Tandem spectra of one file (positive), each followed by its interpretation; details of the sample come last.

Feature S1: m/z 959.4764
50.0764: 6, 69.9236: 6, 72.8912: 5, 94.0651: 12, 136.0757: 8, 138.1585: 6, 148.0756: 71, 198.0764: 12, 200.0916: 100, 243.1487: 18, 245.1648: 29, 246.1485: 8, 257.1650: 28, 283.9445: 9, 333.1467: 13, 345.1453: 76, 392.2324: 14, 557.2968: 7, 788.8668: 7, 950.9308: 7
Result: Low-mass fragments fit 136.0757 C8H10NO+, 94.0651 C6H8N+. Formula: undetermined. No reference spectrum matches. Observed at 229 s.

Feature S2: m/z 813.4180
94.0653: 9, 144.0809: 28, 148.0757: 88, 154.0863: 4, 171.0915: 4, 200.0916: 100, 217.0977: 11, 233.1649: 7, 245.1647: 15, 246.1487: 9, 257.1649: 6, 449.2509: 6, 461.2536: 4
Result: Low-mass fragments fit 144.0809 C10H10N+, 94.0653 C6H8N+. Formula: undetermined. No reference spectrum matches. Observed at 221 s.

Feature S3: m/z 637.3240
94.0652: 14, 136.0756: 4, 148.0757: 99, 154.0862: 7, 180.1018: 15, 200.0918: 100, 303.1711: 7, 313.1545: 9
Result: Low-mass fragments fit 154.0862 C8H12NO2+, 94.0652 C6H8N+. Candidate ion formulas, none certain: C34H45N4O8+ (score 0.09, explains 95%). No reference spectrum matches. Observed at 226 s.

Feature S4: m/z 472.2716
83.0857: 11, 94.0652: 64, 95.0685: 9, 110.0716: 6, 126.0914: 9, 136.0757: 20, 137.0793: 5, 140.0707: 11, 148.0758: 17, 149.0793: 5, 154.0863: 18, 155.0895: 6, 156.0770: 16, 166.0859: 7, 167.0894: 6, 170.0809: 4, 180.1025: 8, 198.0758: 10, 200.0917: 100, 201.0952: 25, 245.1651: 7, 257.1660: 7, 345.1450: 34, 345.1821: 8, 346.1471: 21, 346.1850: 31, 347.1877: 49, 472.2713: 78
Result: Low-mass fragments fit 156.0770 C6H10N3O2+, 154.0863 C8H12NO2+, 140.0707 C7H10NO2+, 136.0757 C8H10NO+, 126.0914 C7H12NO+, 110.0716 C5H8N3+, 94.0652 C6H8N+, 83.0857 C6H11+. Commonly read as 136.0757 (tyrosine immonium), though other structures fit. Formula: undetermined. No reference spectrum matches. Observed at 224 s.

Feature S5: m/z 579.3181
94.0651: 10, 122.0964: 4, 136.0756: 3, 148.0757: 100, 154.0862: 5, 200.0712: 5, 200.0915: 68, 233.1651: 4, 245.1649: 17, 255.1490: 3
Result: Low-mass fragments fit 154.0862 C8H12NO2+, 94.0651 C6H8N+. Candidate ion formulas, none certain: C32H43N4O6+ (score 0.36, explains 94%). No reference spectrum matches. Observed at 220 s.

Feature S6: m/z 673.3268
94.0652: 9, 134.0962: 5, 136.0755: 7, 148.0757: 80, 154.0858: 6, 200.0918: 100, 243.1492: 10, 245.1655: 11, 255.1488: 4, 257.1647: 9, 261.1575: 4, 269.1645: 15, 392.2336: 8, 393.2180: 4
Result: Low-mass fragments fit 136.0755 C8H10NO+, 94.0652 C6H8N+. Formula: undetermined. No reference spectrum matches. Observed at 223 s.

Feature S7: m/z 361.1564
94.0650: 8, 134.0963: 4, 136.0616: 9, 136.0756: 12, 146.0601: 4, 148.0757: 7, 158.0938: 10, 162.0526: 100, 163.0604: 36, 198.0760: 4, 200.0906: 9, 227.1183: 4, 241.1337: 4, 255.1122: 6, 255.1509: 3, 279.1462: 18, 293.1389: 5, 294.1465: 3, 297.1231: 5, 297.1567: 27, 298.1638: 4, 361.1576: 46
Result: Low-mass fragments fit 136.0756 C8H10NO+, 136.0616 C5H6N5+, 94.0650 C6H8N+. Formula: undetermined. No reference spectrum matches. Observed at 224 s.

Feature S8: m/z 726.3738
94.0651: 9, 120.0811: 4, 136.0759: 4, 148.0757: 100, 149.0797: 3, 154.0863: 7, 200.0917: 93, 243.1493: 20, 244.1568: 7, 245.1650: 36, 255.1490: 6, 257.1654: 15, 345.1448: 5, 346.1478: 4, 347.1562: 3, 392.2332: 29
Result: Low-mass fragments fit 154.0863 C8H12NO2+, 94.0651 C6H8N+. Formula: undetermined. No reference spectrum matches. Observed at 226 s.

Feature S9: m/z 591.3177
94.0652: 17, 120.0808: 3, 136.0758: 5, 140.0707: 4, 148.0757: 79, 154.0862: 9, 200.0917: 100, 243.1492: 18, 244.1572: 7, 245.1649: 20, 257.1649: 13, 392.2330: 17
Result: C33H43N4O6+; most likely C33H42N4O6 as [M+H]+. No structure assigned. Observed at 227 s.
Annotated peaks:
m/z 94.0652 C6H8N+
m/z 136.0758 C8H10NO+
m/z 148.0757 C9H10NO+
m/z 154.0862 C8H12NO2+
m/z 200.0917 C9H14NO4+
m/z 243.1492 C15H19N2O+
m/z 245.1649 C15H21N2O+
m/z 257.1649 C16H21N2O+
m/z 392.2330 C24H30N3O2+

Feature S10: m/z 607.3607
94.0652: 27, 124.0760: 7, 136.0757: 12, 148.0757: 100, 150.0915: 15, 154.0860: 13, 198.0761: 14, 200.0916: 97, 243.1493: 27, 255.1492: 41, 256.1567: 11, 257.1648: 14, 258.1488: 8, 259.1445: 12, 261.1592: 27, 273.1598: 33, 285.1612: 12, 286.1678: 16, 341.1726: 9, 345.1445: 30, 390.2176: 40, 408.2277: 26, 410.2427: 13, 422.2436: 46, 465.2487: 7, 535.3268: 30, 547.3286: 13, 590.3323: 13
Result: Low-mass fragments fit 154.0860 C8H12NO2+, 150.0915 C9H12NO+, 136.0757 C8H10NO+, 124.0760 C7H10NO+, 94.0652 C6H8N+. Formula: undetermined. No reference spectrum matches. Observed at 223 s.

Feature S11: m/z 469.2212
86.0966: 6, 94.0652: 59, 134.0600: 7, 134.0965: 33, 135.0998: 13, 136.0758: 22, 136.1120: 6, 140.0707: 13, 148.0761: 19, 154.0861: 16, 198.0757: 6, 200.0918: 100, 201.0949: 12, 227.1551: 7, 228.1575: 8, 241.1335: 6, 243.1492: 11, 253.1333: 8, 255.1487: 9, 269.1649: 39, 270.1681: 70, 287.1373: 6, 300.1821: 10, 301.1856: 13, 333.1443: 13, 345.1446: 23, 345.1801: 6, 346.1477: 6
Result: Low-mass fragments fit 154.0861 C8H12NO2+, 140.0707 C7H10NO2+, 136.1120 C9H14N+, 136.0758 C8H10NO+, 134.0965 C9H12N+, 94.0652 C6H8N+, 86.0966 C5H12N+. Commonly read as 136.0758 (tyrosine immonium), though other structures fit. Formula: undetermined. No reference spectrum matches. Observed at 227 s.

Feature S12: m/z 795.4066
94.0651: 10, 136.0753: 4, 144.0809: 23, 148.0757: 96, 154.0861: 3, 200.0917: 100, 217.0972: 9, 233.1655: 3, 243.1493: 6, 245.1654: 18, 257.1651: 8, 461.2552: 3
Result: Low-mass fragments fit 144.0809 C10H10N+, 94.0651 C6H8N+. Formula: undetermined. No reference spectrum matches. Observed at 222 s.

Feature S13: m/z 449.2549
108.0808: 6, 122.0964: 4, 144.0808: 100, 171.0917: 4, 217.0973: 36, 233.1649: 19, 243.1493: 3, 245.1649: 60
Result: Candidate ion formulas, none certain: C26H33N4O3+ (score 0.84, explains 95%). Top candidate: [M+H]+ of C26H32N4O3. If C26H33N4O3+: main product ions: 245.1649 C15H21N2O+, 233.1649 C14H21N2O+, 217.0973 C12H13N2O2+, 171.0917 C11H11N2+, 144.0808 C10H10N+, 122.0964 C8H12N+, 108.0808 C7H10N+. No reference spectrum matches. Observed at 219 s.

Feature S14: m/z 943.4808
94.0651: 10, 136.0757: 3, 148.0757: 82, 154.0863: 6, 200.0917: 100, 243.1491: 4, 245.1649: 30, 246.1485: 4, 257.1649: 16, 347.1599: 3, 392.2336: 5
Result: Low-mass fragments fit 154.0863 C8H12NO2+, 94.0651 C6H8N+. Formula: undetermined. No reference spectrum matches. Observed at 232 s.

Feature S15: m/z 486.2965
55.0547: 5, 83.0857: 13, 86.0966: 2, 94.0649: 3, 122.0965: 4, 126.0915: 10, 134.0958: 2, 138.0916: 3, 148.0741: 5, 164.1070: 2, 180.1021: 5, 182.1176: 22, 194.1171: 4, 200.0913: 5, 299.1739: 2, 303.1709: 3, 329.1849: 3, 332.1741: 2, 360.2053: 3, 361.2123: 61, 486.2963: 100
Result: C27H40N3O5+; most likely C27H39N3O5 as [M+H]+. No structure assigned. Observed at 217 s.
Annotated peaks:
m/z 55.0547 C4H7+
m/z 83.0857 C6H11+
m/z 94.0649 C6H8N+
m/z 122.0965 C8H12N+
m/z 126.0915 C7H12NO+
m/z 138.0916 C8H12NO+
m/z 164.1070 C10H14NO+
m/z 180.1021 C10H14NO2+
m/z 182.1176 C10H16NO2+
m/z 194.1171 C11H16NO2+
m/z 200.0913 C9H14NO4+
m/z 303.1709 C17H23N2O3+
m/z 361.2123 C20H29N2O4+
m/z 486.2963 C27H40N3O5+ (precursor)

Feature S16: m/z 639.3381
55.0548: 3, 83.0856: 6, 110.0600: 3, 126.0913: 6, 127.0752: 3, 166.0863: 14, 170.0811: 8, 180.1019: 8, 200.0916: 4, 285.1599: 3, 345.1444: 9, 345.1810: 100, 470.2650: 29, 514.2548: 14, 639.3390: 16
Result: C34H47N4O8+; most likely C34H46N4O8 as [M+H]+. No structure assigned. Observed at 219 s.
Annotated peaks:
m/z 83.0856 C6H11+
m/z 126.0913 C7H12NO+
m/z 166.0863 C9H12NO2+
m/z 170.0811 C8H12NO3+
m/z 180.1019 C10H14NO2+
m/z 345.1444 C18H21N2O5+
m/z 345.1810 C19H25N2O4+
m/z 470.2650 C26H36N3O5+
m/z 514.2548 C27H36N3O7+
m/z 639.3390 C34H47N4O8+ (precursor)

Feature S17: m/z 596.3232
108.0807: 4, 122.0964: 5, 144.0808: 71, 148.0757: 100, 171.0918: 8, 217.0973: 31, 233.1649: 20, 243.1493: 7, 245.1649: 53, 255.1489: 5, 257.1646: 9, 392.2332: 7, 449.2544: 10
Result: Low-mass fragments fit 171.0918 C11H11N2+, 144.0808 C10H10N+. Candidate ion formulas, none certain: C35H42N5O4+ (score 0.21, explains 93%). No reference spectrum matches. Observed at 220 s.

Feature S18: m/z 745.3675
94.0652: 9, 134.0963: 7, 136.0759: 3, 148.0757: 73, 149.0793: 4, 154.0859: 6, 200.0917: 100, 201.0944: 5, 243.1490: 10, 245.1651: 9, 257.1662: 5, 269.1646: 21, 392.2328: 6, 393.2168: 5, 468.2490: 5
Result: Low-mass fragments fit 154.0859 C8H12NO2+, 134.0963 C9H12N+, 94.0652 C6H8N+. Formula: undetermined. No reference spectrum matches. Observed at 215 s.

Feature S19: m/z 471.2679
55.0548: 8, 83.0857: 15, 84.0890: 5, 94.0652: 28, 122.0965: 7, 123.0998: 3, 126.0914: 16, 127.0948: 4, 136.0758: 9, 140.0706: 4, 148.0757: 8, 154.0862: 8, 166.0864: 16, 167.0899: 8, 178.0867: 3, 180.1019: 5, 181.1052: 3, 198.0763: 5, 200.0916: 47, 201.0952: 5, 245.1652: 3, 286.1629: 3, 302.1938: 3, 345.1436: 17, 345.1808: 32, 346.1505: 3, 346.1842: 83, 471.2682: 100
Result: Low-mass fragments fit 166.0864 C9H12NO2+, 154.0862 C8H12NO2+, 140.0706 C7H10NO2+, 136.0758 C8H10NO+, 126.0914 C7H12NO+, 122.0965 C8H12N+, 94.0652 C6H8N+, 83.0857 C6H11+. Candidate ion formulas, none certain: C21H40N2NaO8+ (score 0.22, explains 78%). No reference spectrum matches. Observed at 224 s.

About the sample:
Source given for the study: environmental samples
Mass spectrometer: Q Exactive
Sample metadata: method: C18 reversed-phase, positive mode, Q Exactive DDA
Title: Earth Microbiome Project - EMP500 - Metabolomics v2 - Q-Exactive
